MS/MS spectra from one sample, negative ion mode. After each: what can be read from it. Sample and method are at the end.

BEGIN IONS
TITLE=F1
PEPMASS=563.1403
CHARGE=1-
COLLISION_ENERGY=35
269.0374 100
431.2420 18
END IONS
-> Composition C26H27O14-; not identified further. This scan alone may not settle the call. Elutes at 65.2 min.

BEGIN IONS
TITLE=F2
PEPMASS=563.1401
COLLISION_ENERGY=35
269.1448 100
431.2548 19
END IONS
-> Ion formula probably C26H27O14-. This scan alone may not settle the call. Much of the strong signal is not assigned to this ion. Elutes at 64.6 min.

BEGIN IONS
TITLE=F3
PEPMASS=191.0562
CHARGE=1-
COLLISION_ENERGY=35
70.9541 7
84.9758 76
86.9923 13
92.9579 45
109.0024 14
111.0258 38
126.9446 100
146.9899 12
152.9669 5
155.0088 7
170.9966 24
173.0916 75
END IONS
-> Ion formula probably C7H11O6-. This scan alone may not settle the call. Much of the strong signal is not assigned to this ion. The spectrum may be mixed. Elutes at 65.2 min.

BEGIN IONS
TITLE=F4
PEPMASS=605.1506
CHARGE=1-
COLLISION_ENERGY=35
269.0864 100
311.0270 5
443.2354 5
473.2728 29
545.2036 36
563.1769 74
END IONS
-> Ion formula probably C28H29O15-. This scan alone may not settle the call. Much of the strong signal is not assigned to this ion. Elutes at 64.5 min.

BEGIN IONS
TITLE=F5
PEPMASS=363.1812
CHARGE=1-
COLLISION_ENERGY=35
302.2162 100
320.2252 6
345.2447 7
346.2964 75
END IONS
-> Ion formula probably C20H27O6-. This scan alone may not settle the call. Much of the strong signal is not assigned to this ion. Elutes at 65.3 min.

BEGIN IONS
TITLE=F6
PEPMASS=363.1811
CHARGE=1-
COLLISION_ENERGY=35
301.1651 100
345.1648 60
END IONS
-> Composition C20H27O6-; not identified further. Elutes at 64.9 min.

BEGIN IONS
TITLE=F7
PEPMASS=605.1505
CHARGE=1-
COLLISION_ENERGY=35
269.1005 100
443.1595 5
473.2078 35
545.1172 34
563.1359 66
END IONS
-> Ion formula probably C28H29O15-. This scan alone may not settle the call. Elutes at 65.1 min.

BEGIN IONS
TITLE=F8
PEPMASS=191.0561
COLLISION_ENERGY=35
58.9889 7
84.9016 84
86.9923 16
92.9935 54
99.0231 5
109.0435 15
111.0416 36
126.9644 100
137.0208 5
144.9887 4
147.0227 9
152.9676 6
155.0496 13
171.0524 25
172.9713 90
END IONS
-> Ion formula probably C7H11O6-. Much of the strong signal is not assigned to this ion. Elutes at 64.6 min.

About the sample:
Listed for the study as a whole: Petroselinum crispum, blank sample
Acquired on: LTQ-FT (Thermo Fisher Scientific)
Sample metadata: cultivar: Paramount; tissue: shoot; treatment: greenhouse grown; organism: Petroselinum crispum
Dataset: LC-MS analysis of parsley
